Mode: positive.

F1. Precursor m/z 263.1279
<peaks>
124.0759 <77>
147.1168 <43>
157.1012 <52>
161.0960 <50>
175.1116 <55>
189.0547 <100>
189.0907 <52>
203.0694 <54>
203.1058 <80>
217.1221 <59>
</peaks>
Mass differences fit CH2O2 to 217.1221. Fragments with one fitting formula: 157.1012 C12H13+, 124.0759 C7H10NO+. It comes off at 5.2 min.

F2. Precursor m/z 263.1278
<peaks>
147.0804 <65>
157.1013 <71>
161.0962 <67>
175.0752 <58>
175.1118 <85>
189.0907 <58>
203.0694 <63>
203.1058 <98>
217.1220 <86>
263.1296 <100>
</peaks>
Mass differences fit CH2O2 to 217.1220. The ion is C15H19O4+. It comes off at 4.8 min.

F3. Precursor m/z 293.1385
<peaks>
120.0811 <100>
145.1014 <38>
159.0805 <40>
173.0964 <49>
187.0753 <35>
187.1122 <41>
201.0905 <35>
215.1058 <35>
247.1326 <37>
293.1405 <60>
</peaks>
Mass differences fit CH2O2 to 247.1326. Fragments with one fitting formula: 159.0805 C11H11O+, 145.1014 C11H13+, 120.0811 C8H10N+. It comes off at 4.6 min.

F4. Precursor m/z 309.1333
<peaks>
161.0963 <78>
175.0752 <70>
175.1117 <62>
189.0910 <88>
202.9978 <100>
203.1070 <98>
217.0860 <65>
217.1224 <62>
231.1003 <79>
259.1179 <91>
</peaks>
C16H21O6+; most likely C16H20O6 as [M+H]+. No structure assigned. It comes off at 5.0 min.

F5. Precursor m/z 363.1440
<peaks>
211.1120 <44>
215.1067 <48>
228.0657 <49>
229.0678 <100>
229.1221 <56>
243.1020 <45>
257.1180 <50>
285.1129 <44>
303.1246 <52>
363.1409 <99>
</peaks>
Mass differences fit C2H4O2 to 303.1246. It comes off at 5.4 min.

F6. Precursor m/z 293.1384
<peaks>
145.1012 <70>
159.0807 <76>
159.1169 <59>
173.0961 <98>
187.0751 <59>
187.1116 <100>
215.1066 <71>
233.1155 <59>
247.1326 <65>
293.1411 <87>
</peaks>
Mass differences fit CH2O2 to 247.1326. Fragments with one fitting formula: 173.0961 C12H13O+, 159.1169 C12H15+, 145.1012 C11H13+. It comes off at 5.1 min.

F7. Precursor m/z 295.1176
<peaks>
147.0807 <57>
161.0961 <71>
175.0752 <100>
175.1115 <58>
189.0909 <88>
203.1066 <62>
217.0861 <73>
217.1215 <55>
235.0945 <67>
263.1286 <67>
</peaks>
Assigned ions: 189.0909 C12H13O2+, 175.0752 C11H11O2+. C15H19O6+; most likely C15H18O6 as [M+H]+. No structure assigned. It comes off at 5.0 min.

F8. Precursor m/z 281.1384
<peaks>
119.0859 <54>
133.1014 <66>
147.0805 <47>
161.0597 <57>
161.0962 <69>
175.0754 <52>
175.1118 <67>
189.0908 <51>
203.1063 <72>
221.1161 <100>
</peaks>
Mass differences fit C6H10O5 to 119.0859. The ion is C15H21O5+. It comes off at 5.7 min.

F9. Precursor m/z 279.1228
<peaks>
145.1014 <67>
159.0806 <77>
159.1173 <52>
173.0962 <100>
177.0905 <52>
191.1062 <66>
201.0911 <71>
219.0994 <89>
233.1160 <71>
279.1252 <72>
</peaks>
Fragments with one fitting formula: 173.0962 C12H13O+, 159.1173 C12H15+, 159.0806 C11H11O+, 145.1014 C11H13+. It comes off at 4.7 min.

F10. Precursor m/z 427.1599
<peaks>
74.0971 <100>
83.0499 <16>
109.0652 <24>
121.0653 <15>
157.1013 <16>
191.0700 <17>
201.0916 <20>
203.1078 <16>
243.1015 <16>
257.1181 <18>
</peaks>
Peaks explained: 257.1181 C16H17O3+, 201.0916 C13H13O2+, 109.0652 C7H9O+. Tentative composition C20H27O10+. It comes off at 4.8 min.

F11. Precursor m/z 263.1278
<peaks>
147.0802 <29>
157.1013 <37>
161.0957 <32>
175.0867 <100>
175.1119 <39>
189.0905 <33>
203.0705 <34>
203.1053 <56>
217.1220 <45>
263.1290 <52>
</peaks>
Mass differences fit CH2O2 to 217.1220. The ion is C15H19O4+. It comes off at 5.0 min.

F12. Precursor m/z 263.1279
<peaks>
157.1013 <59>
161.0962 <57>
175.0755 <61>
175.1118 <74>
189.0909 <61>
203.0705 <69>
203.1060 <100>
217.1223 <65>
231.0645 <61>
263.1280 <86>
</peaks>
Mass differences fit CH2O2 to 217.1223. Assigned ions: 203.0705 C12H11O3+, 175.1118 C12H15O+. The ion is C15H19O4+. It comes off at 5.7 min.

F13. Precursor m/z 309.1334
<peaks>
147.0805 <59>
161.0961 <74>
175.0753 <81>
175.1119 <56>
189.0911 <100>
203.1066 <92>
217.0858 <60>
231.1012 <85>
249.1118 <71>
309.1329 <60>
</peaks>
Mass differences fit C2H4O2 to 249.1118, C6H10O5 to 147.0805. Fragments: 203.1066 C13H15O2+, 189.0911 C12H13O2+, 175.0753 C11H11O2+, 161.0961 C11H13O+. C16H21O6+; most likely C16H20O6 as [M+H]+. No structure assigned. It comes off at 5.4 min.

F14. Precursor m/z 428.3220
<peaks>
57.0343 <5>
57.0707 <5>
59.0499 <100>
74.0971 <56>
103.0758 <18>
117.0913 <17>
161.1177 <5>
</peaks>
Tentative composition C20H46NO8+. It comes off at 5.6 min.

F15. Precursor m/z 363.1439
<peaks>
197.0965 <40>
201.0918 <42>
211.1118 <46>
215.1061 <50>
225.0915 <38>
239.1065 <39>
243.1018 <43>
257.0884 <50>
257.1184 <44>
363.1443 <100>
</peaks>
Mass differences fit C6H10O5 to 201.0918. Assigned ions: 257.1184 C16H17O3+, 243.1018 C15H15O3+, 239.1065 C16H15O2+, 211.1118 C15H15O+, 201.0918 C13H13O2+, 197.0965 C14H13O+. C19H23O7+; most likely C19H22O7 as [M+H]+. No structure assigned. It comes off at 4.6 min.
Structure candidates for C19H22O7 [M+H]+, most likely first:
  Nagilactone C, CC(C)c1oc(=O)cc2c1C(O)C1OC(=O)C3(C)C(O)C4OC4C2(C)C13 28%
  not listed 72%

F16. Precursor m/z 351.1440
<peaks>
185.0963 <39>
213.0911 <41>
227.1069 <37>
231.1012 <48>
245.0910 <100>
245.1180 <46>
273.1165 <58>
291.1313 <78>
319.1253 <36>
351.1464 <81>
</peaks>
C18H23O7+; most likely C18H22O7 as [M+H]+. No structure assigned. It comes off at 5.4 min.

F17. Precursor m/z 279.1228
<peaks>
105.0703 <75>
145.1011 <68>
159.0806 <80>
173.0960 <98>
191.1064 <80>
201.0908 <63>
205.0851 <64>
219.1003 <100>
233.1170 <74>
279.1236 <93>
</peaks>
Mass differences fit CH2O2 to 233.1170. The ion is C15H19O5+. It comes off at 4.8 min.

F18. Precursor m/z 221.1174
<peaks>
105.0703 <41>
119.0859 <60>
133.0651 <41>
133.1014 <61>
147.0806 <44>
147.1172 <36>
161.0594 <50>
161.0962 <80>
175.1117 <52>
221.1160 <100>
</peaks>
Mass differences fit CH2O2 to 175.1117, C2H4O2 to 161.0962, C2H2O3 to 147.1172. Tentative formulas, best first: C13H17O3+ 0.87. Under C13H17O3+: assigned ions: 161.0962 C11H13O+, 133.1014 C10H13+. It comes off at 5.5 min.

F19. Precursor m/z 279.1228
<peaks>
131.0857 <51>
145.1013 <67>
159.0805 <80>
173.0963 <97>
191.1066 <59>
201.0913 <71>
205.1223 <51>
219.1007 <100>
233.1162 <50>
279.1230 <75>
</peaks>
Mass differences fit C2H2O3 to 205.1223. Assigned ions: 201.0913 C13H13O2+, 191.1066 C12H15O2+, 173.0963 C12H13O+, 159.0805 C11H11O+, 145.1013 C11H13+, 131.0857 C10H11+. The ion is C15H19O5+. It comes off at 5.5 min.

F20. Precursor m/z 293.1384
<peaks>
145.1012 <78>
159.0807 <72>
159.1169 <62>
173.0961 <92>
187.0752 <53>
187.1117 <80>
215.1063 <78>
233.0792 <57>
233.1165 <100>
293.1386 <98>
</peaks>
Assigned ions: 215.1063 C14H15O2+, 187.1117 C13H15O+, 173.0961 C12H13O+, 145.1012 C11H13+. The ion is C16H21O5+. It comes off at 5.7 min.

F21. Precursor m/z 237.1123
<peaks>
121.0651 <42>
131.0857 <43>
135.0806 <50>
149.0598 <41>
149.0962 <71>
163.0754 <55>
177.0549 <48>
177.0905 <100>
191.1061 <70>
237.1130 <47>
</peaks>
Mass differences fit C2H4O2 to 177.0905. The ion is C13H17O4+. It comes off at 4.6 min.

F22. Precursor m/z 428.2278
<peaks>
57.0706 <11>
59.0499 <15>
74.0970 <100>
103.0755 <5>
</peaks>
Tentative composition C21H34NO8+. It comes off at 5.8 min.

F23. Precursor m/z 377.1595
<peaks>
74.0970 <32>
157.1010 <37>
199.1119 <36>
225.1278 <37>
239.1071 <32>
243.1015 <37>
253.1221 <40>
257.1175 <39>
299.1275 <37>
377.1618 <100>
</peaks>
C20H25O7+; most likely C20H24O7 as [M+H]+. No structure assigned. It comes off at 5.4 min.

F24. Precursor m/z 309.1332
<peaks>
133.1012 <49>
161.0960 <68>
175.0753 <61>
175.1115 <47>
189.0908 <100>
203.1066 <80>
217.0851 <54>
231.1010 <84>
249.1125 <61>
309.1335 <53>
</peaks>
Mass differences fit C2H4O2 to 249.1125, C6H8O6 to 133.1012. Peaks explained: 249.1125 C14H17O4+, 203.1066 C13H15O2+, 189.0908 C12H13O2+, 175.0753 C11H11O2+, 161.0960 C11H13O+, 133.1012 C10H13+. C16H21O6+; most likely C16H20O6 as [M+H]+. No structure assigned. It comes off at 5.1 min.

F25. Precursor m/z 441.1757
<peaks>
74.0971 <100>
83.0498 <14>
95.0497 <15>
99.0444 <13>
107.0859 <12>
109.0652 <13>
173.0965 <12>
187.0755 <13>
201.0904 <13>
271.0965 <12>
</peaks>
C21H29O10+; most likely C21H28O10 as [M+H]+. No structure assigned. This scan alone may not settle the call. It comes off at 5.6 min.

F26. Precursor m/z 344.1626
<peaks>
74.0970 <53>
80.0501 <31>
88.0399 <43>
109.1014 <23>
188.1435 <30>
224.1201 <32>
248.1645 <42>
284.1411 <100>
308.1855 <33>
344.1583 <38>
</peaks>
Mass differences fit C2H4O2 to 284.1411. Fragments with one fitting formula: 109.1014 C8H13+, 88.0399 C3H6NO2+, 80.0501 C5H6N+, 74.0970 C4H12N+. It comes off at 5.3 min.

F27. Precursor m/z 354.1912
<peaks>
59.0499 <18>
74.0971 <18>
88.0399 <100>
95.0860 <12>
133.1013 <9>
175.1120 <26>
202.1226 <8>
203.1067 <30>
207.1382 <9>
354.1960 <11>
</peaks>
C18H28NO6+; most likely C18H27NO6 as [M+H]+. No structure assigned. It comes off at 4.6 min.
Structure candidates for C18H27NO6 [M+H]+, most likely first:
  COC(=O)CC1C(C(C)=CC=CC(C)C(=O)OC)CNC1C(=O)OC (in silico) 14%
  not listed 86%

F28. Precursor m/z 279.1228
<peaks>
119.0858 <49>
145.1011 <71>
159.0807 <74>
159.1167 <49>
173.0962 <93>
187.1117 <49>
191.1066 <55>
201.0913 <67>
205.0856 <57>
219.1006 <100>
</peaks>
Peaks explained: 205.0856 C12H13O3+, 201.0913 C13H13O2+, 191.1066 C12H15O2+, 173.0962 C12H13O+, 159.0807 C11H11O+, 145.1011 C11H13+. The ion is C15H19O5+. It comes off at 5.7 min.

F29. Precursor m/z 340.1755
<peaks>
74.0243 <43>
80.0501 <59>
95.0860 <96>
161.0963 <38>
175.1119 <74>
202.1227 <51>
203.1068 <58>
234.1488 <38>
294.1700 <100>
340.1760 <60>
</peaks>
Mass differences fit CH2O2 to 294.1700. C17H26NO6+; most likely C17H25NO6 as [M+H]+. No structure assigned. It comes off at 4.3 min.

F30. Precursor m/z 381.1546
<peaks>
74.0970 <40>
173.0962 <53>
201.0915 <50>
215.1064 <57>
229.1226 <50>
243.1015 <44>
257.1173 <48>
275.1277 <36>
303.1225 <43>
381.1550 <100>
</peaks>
Mass differences fit C6H12O6 to 201.0915. C19H25O8+; most likely C19H24O8 as [M+H]+. No structure assigned. It comes off at 5.2 min.

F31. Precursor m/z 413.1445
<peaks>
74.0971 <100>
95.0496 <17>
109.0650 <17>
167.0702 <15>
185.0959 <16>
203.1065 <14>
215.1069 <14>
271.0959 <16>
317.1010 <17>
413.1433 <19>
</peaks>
Fragment formulas: 215.1069 C14H15O2+, 203.1065 C13H15O2+, 185.0959 C13H13O+, 167.0702 C9H11O3+, 109.0650 C7H9O+, 95.0496 C6H7O+. Tentative composition C19H25O10+. It comes off at 4.3 min.

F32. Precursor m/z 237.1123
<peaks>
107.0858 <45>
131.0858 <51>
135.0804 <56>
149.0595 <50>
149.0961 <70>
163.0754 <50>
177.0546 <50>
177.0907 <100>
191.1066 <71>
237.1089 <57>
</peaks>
Mass differences fit CH2O2 to 191.1066, C2H4O2 to 177.0907. Fragments with one fitting formula: 149.0961 C10H13O+, 135.0804 C9H11O+, 131.0858 C10H11+, 107.0858 C8H11+. It comes off at 4.3 min.

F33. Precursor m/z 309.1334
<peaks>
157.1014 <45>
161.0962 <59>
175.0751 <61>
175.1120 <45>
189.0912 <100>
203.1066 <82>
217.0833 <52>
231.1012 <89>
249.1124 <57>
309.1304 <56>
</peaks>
Mass differences fit C2H4O2 to 249.1124. Fragments with one fitting formula: 161.0962 C11H13O+, 157.1014 C12H13+. It comes off at 5.5 min.

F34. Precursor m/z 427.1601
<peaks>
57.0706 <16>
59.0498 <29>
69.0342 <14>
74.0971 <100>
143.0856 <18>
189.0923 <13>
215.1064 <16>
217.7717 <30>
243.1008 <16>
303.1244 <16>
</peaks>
Tentative composition C20H27O10+. This scan alone may not settle the call. It comes off at 4.6 min.

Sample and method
Source given for the study: environmental samples
Mass spectrometer: Q Exactive HF
Preparation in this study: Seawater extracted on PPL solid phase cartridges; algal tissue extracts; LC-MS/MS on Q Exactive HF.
Sample metadata: setting: kelp forest site 2; extract: PPL solid phase extraction; material: seawater dissolved organic matter; water position: Mid_water
Dataset: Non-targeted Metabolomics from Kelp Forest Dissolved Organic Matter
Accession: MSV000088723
